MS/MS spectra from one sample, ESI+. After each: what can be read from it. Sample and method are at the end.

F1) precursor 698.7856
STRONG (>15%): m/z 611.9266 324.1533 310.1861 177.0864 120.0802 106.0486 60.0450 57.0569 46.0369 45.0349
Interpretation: Low-mass fragments fit 120.0802 C8H10N+, 106.0486 C3H8NO3+, 60.0450 C2H6NO+. Commonly read as 120.0802 (phenylalanine immonium), though other structures fit. It comes off at 7.0 min.

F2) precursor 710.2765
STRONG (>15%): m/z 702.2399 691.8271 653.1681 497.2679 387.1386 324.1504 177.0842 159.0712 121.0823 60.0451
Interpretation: Low-mass fragments fit 60.0451 C2H6NO+. It comes off at 7.0 min.

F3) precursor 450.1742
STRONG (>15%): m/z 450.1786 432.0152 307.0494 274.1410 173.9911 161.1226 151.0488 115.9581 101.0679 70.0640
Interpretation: Neutral losses: C6H8O6 to 274.1410. Low-mass fragments fit 70.0640 C4H8N+. Commonly read as 70.0640 (proline immonium), though other structures fit. It comes off at 7.0 min.

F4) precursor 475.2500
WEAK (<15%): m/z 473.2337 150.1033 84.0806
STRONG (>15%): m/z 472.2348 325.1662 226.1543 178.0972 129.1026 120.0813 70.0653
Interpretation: Low-mass fragments fit 120.0813 C8H10N+, 84.0806 C5H10N+, 70.0653 C4H8N+. Commonly read as 120.0813 (phenylalanine immonium), 70.0653 (proline immonium), though other structures fit. It comes off at 7.1 min.

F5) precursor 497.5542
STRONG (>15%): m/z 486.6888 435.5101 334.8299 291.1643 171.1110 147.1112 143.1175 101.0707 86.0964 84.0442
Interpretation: Low-mass fragments fit 101.0707 C4H9N2O+, 86.0964 C5H12N+, 84.0442 C4H6NO+. Commonly read as 86.0964 (leucine or isoleucine immonium), 84.0442 (glutamate or glutamine fragment), though other structures fit. It comes off at 7.1 min.

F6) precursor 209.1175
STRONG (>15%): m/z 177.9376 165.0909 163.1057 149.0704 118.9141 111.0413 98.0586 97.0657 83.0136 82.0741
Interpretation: Best ion formula, uncertain: C12H17O3+. Much of the strong signal is not assigned to this ion. It comes off at 7.1 min.

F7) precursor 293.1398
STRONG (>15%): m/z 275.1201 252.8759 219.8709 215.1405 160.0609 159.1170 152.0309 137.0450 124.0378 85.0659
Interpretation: Low-mass fragments fit 159.1170 C12H15+, 85.0659 C5H9O+. It comes off at 7.2 min.

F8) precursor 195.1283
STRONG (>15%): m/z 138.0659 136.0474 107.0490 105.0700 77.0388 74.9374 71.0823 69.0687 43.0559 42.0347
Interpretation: Unknown. It comes off at 7.2 min.

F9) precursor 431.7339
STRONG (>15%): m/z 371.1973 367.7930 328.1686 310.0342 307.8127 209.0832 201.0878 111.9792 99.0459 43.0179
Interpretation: Low-mass fragments fit 43.0179 C2H3O+. It comes off at 7.2 min.

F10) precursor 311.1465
STRONG (>15%): m/z 253.1365 223.1301 [C11H20NaO3+ (C3H4O3 lost)] 205.1204 [C11H18NaO2+] 171.0763 171.0213 169.0849 [C9H13O3+] 137.0596 [C8H9O2+] 97.1003 [C7H13+] 97.0255 [C3H6NaO2+] 84.9595
Interpretation: Best ion formula, uncertain: C14H24NaO6+. It comes off at 7.3 min.

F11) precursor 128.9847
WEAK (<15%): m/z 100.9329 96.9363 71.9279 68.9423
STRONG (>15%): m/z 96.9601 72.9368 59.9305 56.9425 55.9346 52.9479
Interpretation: Likely inorganic or metal-containing ion. It comes off at 7.4 min.

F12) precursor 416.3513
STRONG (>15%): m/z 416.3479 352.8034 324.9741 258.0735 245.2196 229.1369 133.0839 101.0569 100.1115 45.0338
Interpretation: Low-mass fragments fit 100.1115 C6H14N+, 45.0338 C2H5O+. It comes off at 7.4 min.

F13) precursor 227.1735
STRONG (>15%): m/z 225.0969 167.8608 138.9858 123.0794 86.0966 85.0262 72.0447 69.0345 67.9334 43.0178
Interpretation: Low-mass fragments fit 86.0966 C5H12N+, 43.0178 C2H3O+. Commonly read as 86.0966 (leucine or isoleucine immonium), though other structures fit. It comes off at 7.5 min.

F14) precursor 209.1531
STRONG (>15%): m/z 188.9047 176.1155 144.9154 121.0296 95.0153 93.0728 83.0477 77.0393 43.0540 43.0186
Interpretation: C13H21O2+; most likely C13H20O2 as [M+H]+. No structure assigned. Much of the strong signal is not assigned to this ion. It comes off at 7.6 min.

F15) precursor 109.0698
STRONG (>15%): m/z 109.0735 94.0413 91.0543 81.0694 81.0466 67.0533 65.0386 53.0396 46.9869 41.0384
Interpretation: Unassigned. It comes off at 7.6 min.

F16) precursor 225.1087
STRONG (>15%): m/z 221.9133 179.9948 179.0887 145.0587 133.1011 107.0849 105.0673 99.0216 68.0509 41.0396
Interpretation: Unassigned. It comes off at 7.7 min.

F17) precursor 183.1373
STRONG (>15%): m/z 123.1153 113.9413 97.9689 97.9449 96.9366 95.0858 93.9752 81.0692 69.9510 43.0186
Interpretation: Best ion formula, uncertain: C11H19O2+. Much of the strong signal is not assigned to this ion. It comes off at 7.8 min.

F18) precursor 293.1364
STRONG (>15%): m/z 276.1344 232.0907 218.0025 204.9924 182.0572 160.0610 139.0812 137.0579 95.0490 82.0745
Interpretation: No confident match or formula. It comes off at 7.8 min.

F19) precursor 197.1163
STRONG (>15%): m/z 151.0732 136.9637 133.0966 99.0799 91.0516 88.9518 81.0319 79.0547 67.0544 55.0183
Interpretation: Best ion formula, uncertain: C11H17O3+. It comes off at 7.9 min.

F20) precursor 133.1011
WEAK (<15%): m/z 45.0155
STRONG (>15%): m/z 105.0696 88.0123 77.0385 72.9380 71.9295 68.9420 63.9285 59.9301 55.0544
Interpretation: Best ion formula, uncertain: C10H13+. Much of the strong signal is not assigned to this ion. It comes off at 7.9 min.

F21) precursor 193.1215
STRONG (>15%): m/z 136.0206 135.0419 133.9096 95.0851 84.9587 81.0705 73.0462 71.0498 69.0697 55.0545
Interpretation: Best ion formula, uncertain: C12H17O2+. It comes off at 7.9 min.

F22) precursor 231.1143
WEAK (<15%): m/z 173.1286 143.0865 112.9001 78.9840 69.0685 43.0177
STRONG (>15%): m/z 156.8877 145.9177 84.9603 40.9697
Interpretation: Low-mass fragments fit 143.0865 C11H11+, 43.0177 C2H3O+. It comes off at 7.9 min.

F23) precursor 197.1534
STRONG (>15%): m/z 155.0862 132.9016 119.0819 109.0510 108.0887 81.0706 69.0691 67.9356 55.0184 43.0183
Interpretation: The ion is C12H21O2+. Much of the strong signal is not assigned to this ion. It comes off at 7.9 min.

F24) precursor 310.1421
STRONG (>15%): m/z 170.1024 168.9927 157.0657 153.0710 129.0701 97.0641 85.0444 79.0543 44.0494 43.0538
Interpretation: Low-mass fragments fit 170.1024 C6H12N5O+, 129.0701 C10H9+, 79.0543 C6H7+, 44.0494 C2H6N+, 43.0538 C3H7+. It comes off at 8.0 min.

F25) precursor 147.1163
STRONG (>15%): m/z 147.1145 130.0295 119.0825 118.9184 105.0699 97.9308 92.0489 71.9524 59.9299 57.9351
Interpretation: Neutral losses: C3H6 to 105.0699. Low-mass fragments fit 105.0699 C8H9+. It comes off at 8.0 min.

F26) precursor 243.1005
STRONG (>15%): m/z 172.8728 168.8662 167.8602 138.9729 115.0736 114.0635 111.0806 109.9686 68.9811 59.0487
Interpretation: Low-mass fragments fit 59.0487 C3H7O+. It comes off at 8.0 min.

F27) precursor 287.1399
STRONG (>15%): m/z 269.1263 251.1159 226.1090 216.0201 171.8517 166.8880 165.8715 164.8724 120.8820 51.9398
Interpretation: C16H19N2O3+; most likely C16H18N2O3 as [M+H]+. No structure assigned. Much of the strong signal is not assigned to this ion. It comes off at 8.0 min.

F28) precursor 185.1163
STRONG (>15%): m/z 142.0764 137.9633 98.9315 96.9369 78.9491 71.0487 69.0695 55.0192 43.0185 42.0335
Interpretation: Low-mass fragments fit 69.0695 C5H9+, 43.0185 C2H3O+. It comes off at 8.0 min.

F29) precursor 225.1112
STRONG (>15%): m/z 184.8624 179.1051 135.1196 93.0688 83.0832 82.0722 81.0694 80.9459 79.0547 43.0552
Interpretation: Best ion formula, uncertain: C12H17O4+. The call may need more than this one scan. Much of the strong signal is not assigned to this ion. It comes off at 8.1 min.

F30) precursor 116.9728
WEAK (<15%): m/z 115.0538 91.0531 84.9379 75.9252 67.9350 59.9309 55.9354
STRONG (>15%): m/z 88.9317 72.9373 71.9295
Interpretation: Likely inorganic or metal-containing ion. It comes off at 8.1 min.

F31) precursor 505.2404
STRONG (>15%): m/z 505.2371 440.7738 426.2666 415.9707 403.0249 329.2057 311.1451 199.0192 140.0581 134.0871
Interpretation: Best ion formula, uncertain: C25H38NaO9+. It comes off at 8.1 min.

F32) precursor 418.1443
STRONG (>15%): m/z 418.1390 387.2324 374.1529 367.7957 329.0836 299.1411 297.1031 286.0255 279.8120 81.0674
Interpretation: Neutral losses: CO2 to 374.1529. It comes off at 8.1 min.

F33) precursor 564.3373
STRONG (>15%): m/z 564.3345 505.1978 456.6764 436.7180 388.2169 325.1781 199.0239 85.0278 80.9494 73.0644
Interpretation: Low-mass fragments fit 85.0278 C4H5O2+. It comes off at 8.1 min.

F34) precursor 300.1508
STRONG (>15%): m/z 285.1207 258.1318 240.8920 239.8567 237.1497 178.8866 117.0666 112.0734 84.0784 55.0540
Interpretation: Low-mass fragments fit 55.0540 C4H7+. It comes off at 8.1 min.

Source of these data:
Sample origin: Homo sapiens
Instrument: 6545 Q-TOF LC/MS
Study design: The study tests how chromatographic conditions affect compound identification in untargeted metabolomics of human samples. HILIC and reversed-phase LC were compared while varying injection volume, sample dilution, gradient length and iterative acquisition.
Dose: 5 uL injection
Method: reversed-phase LC
Data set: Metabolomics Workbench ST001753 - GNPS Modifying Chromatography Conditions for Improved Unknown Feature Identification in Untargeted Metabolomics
